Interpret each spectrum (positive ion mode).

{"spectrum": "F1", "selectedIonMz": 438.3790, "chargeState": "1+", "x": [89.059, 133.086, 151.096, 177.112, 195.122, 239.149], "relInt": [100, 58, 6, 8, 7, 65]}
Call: Likely formula C23H48O6 ([M+NH4]+, ion C23H52NO6+). Observed at 12.4 min.
Chance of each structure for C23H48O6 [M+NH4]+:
2-[2-[2-[2-(2-tridecoxyethoxy)ethoxy]ethoxy]ethoxy]ethanol, CCCCCCCCCCCCCOCCOCCOCCOCCOCCO, p=0.20
CCCCCCCCCCCC(C)OCCOCCOCCOCCOCCO (in silico), p=0.11
other, p=0.69
Peak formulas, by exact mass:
239.149 C10H23O6+ (loss of C13H29N)
195.122 C8H19O5+
151.096 C6H15O4+

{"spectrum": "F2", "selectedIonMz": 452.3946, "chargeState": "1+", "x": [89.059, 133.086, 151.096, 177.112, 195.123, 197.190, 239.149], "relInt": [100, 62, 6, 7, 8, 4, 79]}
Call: [M+NH4]+ of C24H50O6; probably CCCCCCCCCCCCCCOCCOCCOCCOCCOCCO or a near isomer. Observed at 12.4 min.
Chance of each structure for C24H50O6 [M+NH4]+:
CCCCCCCCCCCCCCOCCOCCOCCOCCOCCO, p=0.75
other, p=0.25
Peak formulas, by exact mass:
239.149 C10H23O6+
197.190 C13H25O+
195.123 C8H19O5+
151.096 C6H15O4+

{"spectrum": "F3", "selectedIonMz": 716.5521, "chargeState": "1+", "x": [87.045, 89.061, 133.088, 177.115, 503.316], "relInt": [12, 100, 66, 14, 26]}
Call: Tentative composition C36H78NO12+. This scan alone may not settle the call. Observed at 12.4 min.

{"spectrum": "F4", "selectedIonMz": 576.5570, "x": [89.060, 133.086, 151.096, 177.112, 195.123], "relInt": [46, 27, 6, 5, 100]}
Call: Likely formula C34H70O5 ([M+NH4]+, ion C34H74NO5+). Observed at 12.6 min.
Chance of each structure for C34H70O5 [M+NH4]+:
CCCCCCCCCCCCCCCCCCCCCCCCCCOCCOCCOCCOCCO (in silico), p=0.17
CCCCCCCCCCCCCOCCOCCOCCOCCOCCCCCCCCCCCCC, p=0.07
other, p=0.76
Peak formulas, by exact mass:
195.123 C8H19O5+
151.096 C6H15O4+

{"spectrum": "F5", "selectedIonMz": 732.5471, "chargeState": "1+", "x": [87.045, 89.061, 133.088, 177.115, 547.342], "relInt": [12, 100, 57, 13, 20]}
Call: The ion is C36H78NO13+. This scan alone may not settle the call. Observed at 12.5 min.

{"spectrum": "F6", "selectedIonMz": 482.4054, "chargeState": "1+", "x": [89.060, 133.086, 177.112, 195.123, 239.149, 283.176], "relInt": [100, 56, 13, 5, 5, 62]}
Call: Likely formula C25H52O7 ([M+NH4]+, ion C25H56NO7+). Class: Organooxygen compounds. Observed at 12.6 min.
Chance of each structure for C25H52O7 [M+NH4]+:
CCCCCCCCCCCCCOCCOCCOCCOCCOCCOCCO, p=0.27
CCCCCCCCCCCC(C)OCCOCCOCCOCCOCCOCCO (in silico), p=0.08
other, p=0.65
Peak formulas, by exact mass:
283.176 C12H27O7+ (loss of C13H29N)
239.149 C10H23O6+
195.123 C8H19O5+

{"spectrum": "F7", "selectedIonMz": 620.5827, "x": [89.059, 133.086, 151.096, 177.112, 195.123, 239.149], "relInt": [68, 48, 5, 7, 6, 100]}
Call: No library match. Formula: undetermined. By mass alone: 133.086 C6H13O3+, 89.059 C4H9O2+. Observed at 12.4 min.

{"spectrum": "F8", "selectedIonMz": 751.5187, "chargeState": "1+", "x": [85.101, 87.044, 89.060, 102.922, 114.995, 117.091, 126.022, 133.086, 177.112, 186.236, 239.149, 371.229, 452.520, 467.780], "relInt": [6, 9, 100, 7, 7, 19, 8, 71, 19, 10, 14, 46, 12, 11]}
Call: Tentative composition C37H76NaO13+. This ion alone may not settle the call. Observed at 12.6 min.
Peak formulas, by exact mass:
239.149 C10H23O6+
177.112 C8H17O4+
133.086 C6H13O3+
117.091 C6H13O2+
89.060 C4H9O2+
87.044 C4H7O2+
85.101 C6H13+

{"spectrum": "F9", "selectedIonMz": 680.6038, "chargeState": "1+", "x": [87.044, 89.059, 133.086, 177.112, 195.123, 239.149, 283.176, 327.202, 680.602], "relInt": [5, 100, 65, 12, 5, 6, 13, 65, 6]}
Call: Likely formula C38H78O8 ([M+NH4]+, ion C38H82NO8+). Observed at 12.4 min.
Chance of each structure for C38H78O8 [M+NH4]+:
CCCCCCCCCCCCCCCCCCCCCCCCOCCOCCOCCOCCOCCOCCOCCO (in silico), p=0.17
other, p=0.83
Peak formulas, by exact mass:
680.602 C38H82NO8+ precursor
327.202 C14H31O8+
283.176 C12H27O7+
239.149 C10H23O6+
195.123 C8H19O5+
87.044 C4H7O2+

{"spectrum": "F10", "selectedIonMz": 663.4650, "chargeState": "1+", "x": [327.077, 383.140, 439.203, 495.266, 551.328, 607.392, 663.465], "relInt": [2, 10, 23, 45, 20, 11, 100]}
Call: The ion is C33H68NaO11+. This ion alone may not settle the call. Observed at 12.5 min.

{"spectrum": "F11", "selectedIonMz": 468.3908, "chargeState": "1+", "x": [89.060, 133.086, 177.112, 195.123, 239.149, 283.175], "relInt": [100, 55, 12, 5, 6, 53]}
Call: Likely formula C24H50O7 ([M+NH4]+, ion C24H54NO7+). Class: Organooxygen compounds. Observed at 12.4 min.
Chance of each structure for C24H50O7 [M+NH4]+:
Hexaethylene glycol monododecyl ether, CCCCCCCCCCCCOCCOCCOCCOCCOCCOCCO, p=0.38
CCCCCCCCCCC(C)OCCOCCOCCOCCOCCOCCO (in silico), p=0.05
other, p=0.57
Peak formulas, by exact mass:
283.175 C12H27O7+ (loss of C12H27N)
239.149 C10H23O6+
195.123 C8H19O5+

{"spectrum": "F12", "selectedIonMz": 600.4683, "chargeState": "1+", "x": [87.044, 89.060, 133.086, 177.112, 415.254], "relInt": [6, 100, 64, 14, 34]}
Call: [M+NH4]+ of C30H62O10; probably Polidocanol, CCCCCCCCCCCCOCCOCCOCCOCCOCCOCCOCCOCCOCCO or a near isomer. Observed at 12.3 min.
Chance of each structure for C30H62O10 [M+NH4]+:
Polidocanol, CCCCCCCCCCCCOCCOCCOCCOCCOCCOCCOCCOCCOCCO, p=0.86
other, p=0.14
Peak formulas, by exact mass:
415.254 C18H39O10+ (loss of C12H27N)
177.112 C8H17O4+
133.086 C6H13O3+
89.060 C4H9O2+
87.044 C4H7O2+

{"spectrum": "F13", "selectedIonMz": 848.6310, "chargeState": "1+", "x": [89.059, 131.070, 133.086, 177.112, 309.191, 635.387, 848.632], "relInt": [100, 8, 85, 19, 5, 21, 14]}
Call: Tentative composition C42H90NO15+. Observed at 12.4 min.
Chance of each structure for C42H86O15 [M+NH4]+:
CCCCCCCCCCCCCCOCCOCCOCCOCCOCCOCCOCCOCCOCCOCCOCCOCCOCCOCCO, p=0.46
other, p=0.54
Peak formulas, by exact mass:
848.632 C42H90NO15+ precursor
309.191 C14H29O7+
177.112 C8H17O4+
133.086 C6H13O3+
131.070 C6H11O3+
89.059 C4H9O2+

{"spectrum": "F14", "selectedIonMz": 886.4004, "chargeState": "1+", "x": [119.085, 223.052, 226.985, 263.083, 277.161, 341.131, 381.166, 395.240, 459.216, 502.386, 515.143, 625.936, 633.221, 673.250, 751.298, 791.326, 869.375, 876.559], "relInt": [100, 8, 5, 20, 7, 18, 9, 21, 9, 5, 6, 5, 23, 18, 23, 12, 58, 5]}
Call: Tentative composition C53H62NO7P2+. Observed at 12.3 min.
Peak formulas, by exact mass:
869.375 C53H59O7P2+ (loss of NH3)
791.326 C47H53O7P2+ (loss of C6H9N)
751.298 C47H47NO4P2+•
673.250 C41H41NO4P2+•
633.221 C42H34O4P+
341.131 C20H22O3P+
263.083 C14H16O3P+
223.052 C11H12O3P+
119.085 C9H11+

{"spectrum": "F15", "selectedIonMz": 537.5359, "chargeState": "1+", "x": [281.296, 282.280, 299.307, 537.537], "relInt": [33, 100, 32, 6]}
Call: The ion is C34H69N2O2+. Observed at 12.3 min.

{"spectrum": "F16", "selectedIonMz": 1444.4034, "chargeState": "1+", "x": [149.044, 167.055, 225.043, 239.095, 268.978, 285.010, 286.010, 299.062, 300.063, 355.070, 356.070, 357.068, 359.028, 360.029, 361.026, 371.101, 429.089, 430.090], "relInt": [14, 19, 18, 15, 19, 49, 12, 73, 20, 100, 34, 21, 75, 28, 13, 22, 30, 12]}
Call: Reads as siloxane background ion. Observed at 12.2 min.

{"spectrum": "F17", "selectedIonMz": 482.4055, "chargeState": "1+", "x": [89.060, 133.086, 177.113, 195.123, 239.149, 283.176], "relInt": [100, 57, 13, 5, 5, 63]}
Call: Likely formula C25H52O7 ([M+NH4]+, ion C25H56NO7+). Observed at 12.2 min.
Chance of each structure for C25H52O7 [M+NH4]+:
CCCCCCCCCCCCCOCCOCCOCCOCCOCCOCCO, p=0.27
CCCCCCCCCCCC(C)OCCOCCOCCOCCOCCOCCO (in silico), p=0.08
other, p=0.65
Peak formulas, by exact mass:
283.176 C12H27O7+ (loss of C13H29N)
239.149 C10H23O6+
195.123 C8H19O5+

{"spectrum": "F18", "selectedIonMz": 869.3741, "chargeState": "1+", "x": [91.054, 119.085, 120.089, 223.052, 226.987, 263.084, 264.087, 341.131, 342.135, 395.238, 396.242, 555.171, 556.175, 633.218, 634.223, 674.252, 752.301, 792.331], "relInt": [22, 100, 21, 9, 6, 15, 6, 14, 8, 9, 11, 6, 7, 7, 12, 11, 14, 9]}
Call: Likely formula C53H58O7P2 ([M+H]+, ion C53H59O7P2+). This scan alone may not settle the call. Observed at 12.3 min.
Chance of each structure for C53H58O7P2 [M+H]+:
CC(C)(c1ccccc1)c1ccc(OP2OCC3(CO2)COP(=O)(Oc2ccc(C(C)(C)c4ccccc4)cc2C(C)(C)c2ccccc2)OC3)c(C(C)(C)c2ccccc2)c1 (in silico), p=0.11
other, p=0.89
Peak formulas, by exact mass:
752.301 C44H50O7P2+•
634.223 C35H40O7P2+•
555.171 C36H28O4P+
396.242 C22H37O4P+•
263.084 C14H16O3P+
226.987 C5H9O6P2+
223.052 C11H12O3P+
119.085 C9H11+
91.054 C7H7+

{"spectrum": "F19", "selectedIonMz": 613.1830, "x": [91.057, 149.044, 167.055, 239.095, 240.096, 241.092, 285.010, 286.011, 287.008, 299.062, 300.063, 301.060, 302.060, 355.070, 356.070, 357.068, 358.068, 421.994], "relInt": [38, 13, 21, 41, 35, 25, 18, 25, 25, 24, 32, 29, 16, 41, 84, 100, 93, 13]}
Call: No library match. Formula: undetermined. By mass alone: 149.044 C5H9O5+. Observed at 12.5 min.

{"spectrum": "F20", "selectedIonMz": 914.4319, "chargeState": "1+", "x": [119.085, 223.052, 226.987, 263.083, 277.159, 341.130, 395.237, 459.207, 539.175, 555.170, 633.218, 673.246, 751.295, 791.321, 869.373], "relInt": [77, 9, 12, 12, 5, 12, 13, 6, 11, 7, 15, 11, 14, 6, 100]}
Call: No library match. Formula: undetermined. Losses from the precursor: C2H7N to 869.373. By mass alone: 119.085 C9H11+. Observed at 12.3 min.

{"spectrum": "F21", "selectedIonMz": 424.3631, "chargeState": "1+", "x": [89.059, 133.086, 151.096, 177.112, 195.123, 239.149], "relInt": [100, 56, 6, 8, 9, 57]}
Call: [M+NH4]+ of C22H46O6; probably Laureth-5, CCCCCCCCCCCCOCCOCCOCCOCCOCCO or a near isomer. Class: Organooxygen compounds. Observed at 12.4 min.
Chance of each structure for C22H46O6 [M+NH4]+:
Laureth-5, CCCCCCCCCCCCOCCOCCOCCOCCOCCO, p=0.49
CCCCCCCCCCC(C)OCCOCCOCCOCCOCCO, p=0.17
CCCCCCCCCC(CC)OCCOCCOCCOCCOCCO, p=0.09
CCCCCCCC(CCCC)OCCOCCOCCOCCOCCO, p=0.04
other, p=0.21
Peak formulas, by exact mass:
239.149 C10H23O6+ (loss of C12H27N)
195.123 C8H19O5+
151.096 C6H15O4+

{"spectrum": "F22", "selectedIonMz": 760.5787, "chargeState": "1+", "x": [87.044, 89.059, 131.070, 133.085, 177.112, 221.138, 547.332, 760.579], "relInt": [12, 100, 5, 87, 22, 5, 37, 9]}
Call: Likely formula C38H78O13 ([M+NH4]+, ion C38H82NO13+). Observed at 12.6 min.
Chance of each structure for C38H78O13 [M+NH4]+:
CCCCCCCCCCCCCCOCCOCCOCCOCCOCCOCCOCCOCCOCCOCCOCCOCCO, p=0.36
CCCCCCCCCCCCC(C)OCCOCCOCCOCCOCCOCCOCCOCCOCCOCCOCCOCCO (in silico), p=0.03
other, p=0.61
Peak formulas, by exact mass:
760.579 C38H82NO13+ precursor
547.332 C24H51O13+
221.138 C10H21O5+
177.112 C8H17O4+
133.085 C6H13O3+
131.070 C6H11O3+
89.059 C4H9O2+
87.044 C4H7O2+

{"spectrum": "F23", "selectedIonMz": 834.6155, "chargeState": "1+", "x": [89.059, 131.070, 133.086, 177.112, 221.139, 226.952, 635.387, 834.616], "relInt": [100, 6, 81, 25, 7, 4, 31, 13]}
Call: Likely formula C41H84O15 ([M+NH4]+, ion C41H88NO15+). This scan alone may not settle the call. Observed at 12.2 min.
Chance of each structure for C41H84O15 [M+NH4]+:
CCCCCCCCCCCCCOCCOCCOCCOCCOCCOCCOCCOCCOCCOCCOCCOCCOCCOCCO, p=0.35
CC(C)CCCCCCCCCCOCCOCCOCCOCCOCCOCCOCCOCCOCCOCCOCCOCCOCCOCCO, p=0.03
other, p=0.62
Peak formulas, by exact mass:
834.616 C41H88NO15+ precursor
221.139 C10H21O5+
177.112 C8H17O4+
133.086 C6H13O3+
131.070 C6H11O3+
89.059 C4H9O2+

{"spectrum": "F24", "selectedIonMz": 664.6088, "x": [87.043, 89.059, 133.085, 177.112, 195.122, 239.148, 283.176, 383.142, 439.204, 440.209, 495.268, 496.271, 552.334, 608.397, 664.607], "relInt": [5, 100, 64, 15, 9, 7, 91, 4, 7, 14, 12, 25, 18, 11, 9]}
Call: Tentative composition C38H82NO7+. Observed at 12.4 min.
Chance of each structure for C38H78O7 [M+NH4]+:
CCCCCCCCCCCCCOCCOCCOCCOCCOCCOCCOCCCCCCCCCCCCC, p=0.13
CCCCCCCCCCCCCCCCCCCCCCCCCCOCCOCCOCCOCCOCCOCCO (in silico), p=0.06
other, p=0.81
Peak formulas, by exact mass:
664.607 C38H82NO7+ precursor
283.176 C12H27O7+
239.148 C10H23O6+
195.122 C8H19O5+
87.043 C4H7O2+

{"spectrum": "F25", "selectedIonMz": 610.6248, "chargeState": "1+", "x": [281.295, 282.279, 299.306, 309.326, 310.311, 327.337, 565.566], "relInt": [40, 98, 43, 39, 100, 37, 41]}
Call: Tentative composition C38H80N3O2+. This ion alone may not settle the call. Observed at 12.3 min.
Peak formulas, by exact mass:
565.566 C36H73N2O2+ (loss of C2H7N)
327.337 C20H43N2O+
310.311 C20H40NO+
309.326 C20H41N2+
299.306 C18H39N2O+
282.279 C18H36NO+
281.295 C18H37N2+

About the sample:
Organism or sample type: Amycolatopsis japonicum
Instrument: Orbitrap ID-X
Preparation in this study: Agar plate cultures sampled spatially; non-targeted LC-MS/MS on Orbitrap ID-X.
Sample: setting: agar plate
Study: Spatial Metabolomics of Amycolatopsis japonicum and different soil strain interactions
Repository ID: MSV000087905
